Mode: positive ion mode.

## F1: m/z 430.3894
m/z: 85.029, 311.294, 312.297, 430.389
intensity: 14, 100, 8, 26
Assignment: Best ion formula, uncertain: C25H52NO4+. Retention 7.4 min.
Structure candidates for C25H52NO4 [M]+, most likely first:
bis(2-hydroxyethyl)-methyl-(2-octadecanoyloxyethyl)azanium, CCCCCCCCCCCCCCCCCC(=O)OCC[N+](C)(CCO)CCO (45%)
something else (55%)
Assigned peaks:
85.029: C4H5O2+
311.294: C20H39O2+ (C5H13NO2 lost)
430.389: precursor

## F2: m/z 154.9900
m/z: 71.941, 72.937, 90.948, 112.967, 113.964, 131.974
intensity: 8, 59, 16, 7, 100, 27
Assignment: Likely inorganic or metal-containing ion. Retention 7.4 min.

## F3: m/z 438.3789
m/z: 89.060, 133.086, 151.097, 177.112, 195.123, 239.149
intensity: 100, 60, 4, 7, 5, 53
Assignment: Likely formula C23H48O6 ([M+NH4]+, ion C23H52NO6+). Likely class: Organooxygen compounds. Retention 7.4 min.
Structure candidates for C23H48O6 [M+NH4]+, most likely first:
2-[2-[2-[2-(2-tridecoxyethoxy)ethoxy]ethoxy]ethoxy]ethanol, CCCCCCCCCCCCCOCCOCCOCCOCCOCCO (20%)
CCCCCCCCCCCC(C)OCCOCCOCCOCCOCCO (in silico) (11%)
something else (69%)
Assigned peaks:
151.097: C6H15O4+
195.123: C8H19O5+
239.149: C10H23O6+ (C13H29N lost)

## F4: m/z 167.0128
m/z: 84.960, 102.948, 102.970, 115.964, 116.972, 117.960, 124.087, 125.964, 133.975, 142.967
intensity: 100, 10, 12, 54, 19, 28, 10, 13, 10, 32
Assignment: Likely inorganic or metal-containing ion. Retention 7.4 min.

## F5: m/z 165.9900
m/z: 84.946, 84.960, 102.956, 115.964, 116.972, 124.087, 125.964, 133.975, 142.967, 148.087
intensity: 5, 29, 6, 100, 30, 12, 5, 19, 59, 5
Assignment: Likely inorganic or metal-containing ion. Retention 7.4 min.

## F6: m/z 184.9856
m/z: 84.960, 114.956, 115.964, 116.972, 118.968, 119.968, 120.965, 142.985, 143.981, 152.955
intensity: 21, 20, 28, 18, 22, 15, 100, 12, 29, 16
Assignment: Likely inorganic or metal-containing ion. Retention 7.4 min.

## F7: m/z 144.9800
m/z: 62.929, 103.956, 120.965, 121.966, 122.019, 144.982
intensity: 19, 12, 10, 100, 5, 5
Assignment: Likely inorganic or metal-containing ion. Retention 7.5 min.

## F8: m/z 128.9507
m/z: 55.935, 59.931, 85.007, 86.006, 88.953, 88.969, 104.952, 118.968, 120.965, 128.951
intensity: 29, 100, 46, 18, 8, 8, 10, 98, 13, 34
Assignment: Likely inorganic or metal-containing ion. Retention 7.5 min.

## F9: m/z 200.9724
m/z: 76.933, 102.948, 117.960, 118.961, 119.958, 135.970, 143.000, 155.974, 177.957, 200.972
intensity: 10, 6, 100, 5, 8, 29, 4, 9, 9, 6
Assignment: Likely inorganic or metal-containing ion. Retention 7.5 min.

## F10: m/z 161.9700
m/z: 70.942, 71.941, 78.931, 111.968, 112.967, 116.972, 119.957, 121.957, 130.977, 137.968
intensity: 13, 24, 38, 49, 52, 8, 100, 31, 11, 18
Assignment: Likely inorganic or metal-containing ion. Retention 7.5 min.

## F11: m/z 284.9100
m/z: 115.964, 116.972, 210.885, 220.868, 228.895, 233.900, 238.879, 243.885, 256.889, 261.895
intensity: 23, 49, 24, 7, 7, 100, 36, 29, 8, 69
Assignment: Likely inorganic or metal-containing ion. Retention 7.5 min.

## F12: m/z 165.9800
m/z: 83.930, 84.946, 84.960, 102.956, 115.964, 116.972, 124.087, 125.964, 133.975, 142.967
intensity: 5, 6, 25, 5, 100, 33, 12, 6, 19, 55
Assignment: Likely inorganic or metal-containing ion. Retention 7.5 min.

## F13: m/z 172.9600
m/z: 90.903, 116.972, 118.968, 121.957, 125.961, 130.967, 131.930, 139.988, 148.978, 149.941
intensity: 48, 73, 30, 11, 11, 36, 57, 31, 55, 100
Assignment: Likely inorganic or metal-containing ion. Retention 7.5 min.

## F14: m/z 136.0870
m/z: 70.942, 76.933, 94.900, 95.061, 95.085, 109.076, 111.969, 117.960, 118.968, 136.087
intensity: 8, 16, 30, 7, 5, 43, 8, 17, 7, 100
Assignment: Composition C7H10N3+; not identified further. Retention 7.6 min.

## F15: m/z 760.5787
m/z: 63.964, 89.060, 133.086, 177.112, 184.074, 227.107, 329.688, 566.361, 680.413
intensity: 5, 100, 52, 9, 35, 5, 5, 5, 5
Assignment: Low-mass fragments fit 133.086 C6H13O3+, 89.060 C4H9O2+. Often a marker: 133.086 (polyethylene glycol unit), 89.060 (polyethylene glycol unit); isomers are possible. Retention 7.6 min.

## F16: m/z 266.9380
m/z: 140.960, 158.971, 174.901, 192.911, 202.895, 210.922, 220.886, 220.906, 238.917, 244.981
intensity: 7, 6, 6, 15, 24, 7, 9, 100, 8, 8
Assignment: Likely inorganic or metal-containing ion. Retention 7.6 min.

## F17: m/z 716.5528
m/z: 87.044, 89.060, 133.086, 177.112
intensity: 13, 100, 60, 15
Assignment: Likely formula C36H74O12 ([M+NH4]+, ion C36H78NO12+). Retention 7.6 min.
Structure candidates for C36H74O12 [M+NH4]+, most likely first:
CCCCCCCCCCCCCCOCCOCCOCCOCCOCCOCCOCCOCCOCCOCCOCCO (46%)
something else (54%)
Assigned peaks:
87.044: C4H7O2+
89.060: C4H9O2+
133.086: C6H13O3+
177.112: C8H17O4+

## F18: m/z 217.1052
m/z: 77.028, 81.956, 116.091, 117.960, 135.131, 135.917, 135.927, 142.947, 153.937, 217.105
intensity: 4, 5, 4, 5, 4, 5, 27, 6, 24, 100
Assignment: Likely inorganic or metal-containing ion. A better scan would help confirm this. Retention 7.6 min.

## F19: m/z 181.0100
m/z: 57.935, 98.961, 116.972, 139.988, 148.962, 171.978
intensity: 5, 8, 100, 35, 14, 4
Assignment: Likely inorganic or metal-containing ion. Retention 7.6 min.

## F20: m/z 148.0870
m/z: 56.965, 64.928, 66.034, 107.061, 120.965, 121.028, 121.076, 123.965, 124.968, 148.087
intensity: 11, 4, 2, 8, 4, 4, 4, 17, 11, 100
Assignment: Best ion formula, uncertain: C8H10N3+. Retention 7.7 min.

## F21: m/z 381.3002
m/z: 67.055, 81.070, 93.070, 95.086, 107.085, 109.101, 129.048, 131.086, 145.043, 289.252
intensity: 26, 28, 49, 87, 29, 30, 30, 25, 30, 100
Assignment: Likely formula C23H40O4 ([M+H]+, ion C23H41O4+). Retention 7.7 min.
Assigned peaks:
67.055: C5H7+
81.070: C6H9+
93.070: C7H9+
95.086: C7H11+
107.085: C8H11+
109.101: C8H13+
131.086: C10H11+
289.252: C20H33O+ (C3H8O3 lost)

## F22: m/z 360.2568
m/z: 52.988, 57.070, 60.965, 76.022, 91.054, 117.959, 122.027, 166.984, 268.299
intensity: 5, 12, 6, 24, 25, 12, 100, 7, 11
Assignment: Tentatively N-palmitoyl-cysteine, CCCCCCCCCCCCCCCC(=O)NC(CS)C(=O)O or a related isomer (C19H37NO3S, [M+H]+). Retention 7.7 min.
Structure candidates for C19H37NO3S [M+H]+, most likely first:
N-palmitoyl-cysteine, CCCCCCCCCCCCCCCC(=O)NC(CS)C(=O)O (66%)
something else (34%)
Assigned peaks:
57.070: C4H9+
76.022: C2H6NS+
91.054: C7H7+
122.027: C3H8NO2S+
268.299: C18H38N+ (CO3S lost)

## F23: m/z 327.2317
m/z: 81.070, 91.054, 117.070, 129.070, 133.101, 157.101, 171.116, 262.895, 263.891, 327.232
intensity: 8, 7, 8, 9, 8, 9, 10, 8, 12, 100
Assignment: Composition C22H31O2+; not identified further. Retention 7.7 min.
Structure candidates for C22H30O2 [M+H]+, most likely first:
3b-Hydroxydesogestrel, C#CC1(O)CCC2C3CCC4=CC(O)CCC4C3C(=C)CC21CC (18%)
C#CC1(OC)CCC2C3C(C)CC4=CC(=O)CCC4C3CCC21C (6%)
something else (76%)
Assigned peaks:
81.070: C6H9+
91.054: C7H7+
117.070: C9H9+
129.070: C10H9+ (C12H22O2 lost)
133.101: C10H13+ (C12H18O2 lost)
157.101: C12H13+ (C10H18O2 lost)
171.116: C13H15+ (C9H16O2 lost)
327.232: precursor

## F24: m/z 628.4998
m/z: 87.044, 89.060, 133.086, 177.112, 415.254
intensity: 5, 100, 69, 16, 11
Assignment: Tentatively CCCCCCCCCCCCCCOCCOCCOCCOCCOCCOCCOCCOCCOCCO or a related isomer (C32H66O10, [M+NH4]+). Retention 7.7 min.
Structure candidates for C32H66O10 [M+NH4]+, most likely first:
CCCCCCCCCCCCCCOCCOCCOCCOCCOCCOCCOCCOCCOCCO (66%)
something else (34%)
Assigned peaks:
87.044: C4H7O2+
89.060: C4H9O2+
133.086: C6H13O3+
177.112: C8H17O4+
415.254: C18H39O10+

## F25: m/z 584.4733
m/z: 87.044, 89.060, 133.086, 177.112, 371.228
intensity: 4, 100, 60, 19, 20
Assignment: Tentatively CCCCCCCCCCCCCCOCCOCCOCCOCCOCCOCCOCCOCCO or a related isomer (C30H62O9, [M+NH4]+). Retention 7.7 min.
Structure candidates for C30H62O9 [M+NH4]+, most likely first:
CCCCCCCCCCCCCCOCCOCCOCCOCCOCCOCCOCCOCCO (60%)
something else (40%)
Assigned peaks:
87.044: C4H7O2+
89.060: C4H9O2+
133.086: C6H13O3+
177.112: C8H17O4+
371.228: C16H35O9+

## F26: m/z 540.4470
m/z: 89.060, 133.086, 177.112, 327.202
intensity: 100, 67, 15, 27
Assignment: Tentatively CCCCCCCCCCCCCCOCCOCCOCCOCCOCCOCCOCCO or a related isomer (C28H58O8, [M+NH4]+). Retention 7.7 min.
Structure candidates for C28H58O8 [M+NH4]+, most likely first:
CCCCCCCCCCCCCCOCCOCCOCCOCCOCCOCCOCCO (61%)
something else (39%)
Assigned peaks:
327.202: C14H31O8+

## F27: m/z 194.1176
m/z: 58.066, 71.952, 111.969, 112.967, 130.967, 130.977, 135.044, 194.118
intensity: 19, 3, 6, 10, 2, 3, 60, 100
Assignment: [M]+ of C11H16NO2; best candidate, uncertain: (4-carboxyphenyl)methyl-trimethylazanium, C[N+](C)(C)Cc1ccc(C(=O)O)cc1. Retention 7.8 min.
Structure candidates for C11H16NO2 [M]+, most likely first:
(4-carboxyphenyl)methyl-trimethylazanium, C[N+](C)(C)Cc1ccc(C(=O)O)cc1 (53%)
something else (47%)
Assigned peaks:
58.066: C3H8N+ (C8H8O2 lost)
135.044: C8H7O2+ (C3H9N lost)
194.118: precursor

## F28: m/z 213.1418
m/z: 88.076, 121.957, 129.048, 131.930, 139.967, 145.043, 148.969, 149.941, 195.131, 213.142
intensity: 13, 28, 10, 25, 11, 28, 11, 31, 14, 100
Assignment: Losses from the precursor: H2O to 195.131. Retention 7.8 min.

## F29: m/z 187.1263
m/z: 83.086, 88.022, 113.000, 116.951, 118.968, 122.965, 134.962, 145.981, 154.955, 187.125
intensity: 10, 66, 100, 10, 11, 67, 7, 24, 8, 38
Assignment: Best ion formula, uncertain: C9H19N2S+. A better scan would help confirm this. Much of the strong signal is not assigned to this ion. Retention 7.8 min.

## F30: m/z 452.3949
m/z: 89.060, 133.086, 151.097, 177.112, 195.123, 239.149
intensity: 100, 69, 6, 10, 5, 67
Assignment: [M+NH4]+ of C24H50O6; probably CCCCCCCCCCCCCCOCCOCCOCCOCCOCCO or a near isomer. Likely class: Organooxygen compounds. Retention 7.8 min.
Structure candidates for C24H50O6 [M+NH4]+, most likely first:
CCCCCCCCCCCCCCOCCOCCOCCOCCOCCO (75%)
something else (25%)
Assigned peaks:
151.097: C6H15O4+
195.123: C8H19O5+
239.149: C10H23O6+

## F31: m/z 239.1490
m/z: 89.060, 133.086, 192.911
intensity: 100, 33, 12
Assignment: Likely pentaethylene glycol, OCCOCCOCCOCCOCCO (C10H22O6, [M+H]+). Likely class: Organooxygen compounds. Retention 7.8 min.
Structure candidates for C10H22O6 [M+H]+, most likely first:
pentaethylene glycol, OCCOCCOCCOCCOCCO (87%)
something else (13%)
Assigned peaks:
89.060: C4H9O2+ (*CCOCCO)
133.086: C6H13O3+ (*CCOCCOCCO)

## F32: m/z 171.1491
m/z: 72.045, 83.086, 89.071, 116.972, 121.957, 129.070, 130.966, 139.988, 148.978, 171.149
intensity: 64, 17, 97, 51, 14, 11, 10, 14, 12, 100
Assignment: [M+H]+ of C9H18N2O; best candidate, uncertain: 3-Cyclohexyl-1,1-dimethylurea, CN(C)C(=O)NC1CCCCC1. Retention 7.8 min.
Structure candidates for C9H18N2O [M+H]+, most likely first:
3-Cyclohexyl-1,1-dimethylurea, CN(C)C(=O)NC1CCCCC1 (57%)
something else (43%)
Assigned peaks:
72.045: C3H6NO+ (C6H13N lost)
83.086: C6H11+ (C3H8N2O lost)
89.071: C3H9N2O+ (C6H10 lost)
171.149: precursor

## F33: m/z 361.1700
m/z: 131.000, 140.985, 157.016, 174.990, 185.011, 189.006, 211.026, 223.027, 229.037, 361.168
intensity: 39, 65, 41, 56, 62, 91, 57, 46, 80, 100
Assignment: Probably not a sample metabolite as such: nickel adduct ion, NiC17H35O2S+. Retention 7.8 min.

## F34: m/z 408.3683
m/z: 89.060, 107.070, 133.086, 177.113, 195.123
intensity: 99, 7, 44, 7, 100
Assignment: Tentatively 2-[2-[2-(2-tetradecoxyethoxy)ethoxy]ethoxy]ethanol, CCCCCCCCCCCCCCOCCOCCOCCOCCO or a related isomer (C22H46O5, [M+NH4]+). Retention 7.8 min.
Structure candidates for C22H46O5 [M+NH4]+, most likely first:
2-[2-[2-(2-tetradecoxyethoxy)ethoxy]ethoxy]ethanol, CCCCCCCCCCCCCCOCCOCCOCCOCCO (64%)
something else (36%)
Assigned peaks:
107.070: C4H11O3+
195.123: C8H19O5+

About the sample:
Species: Mus musculus
Mass spectrometer: Q Exactive
Preparation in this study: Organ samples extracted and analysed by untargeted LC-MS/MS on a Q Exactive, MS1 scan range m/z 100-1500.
Sex: female
Project: ABX 3D Mouse Plates 22-28
Accession: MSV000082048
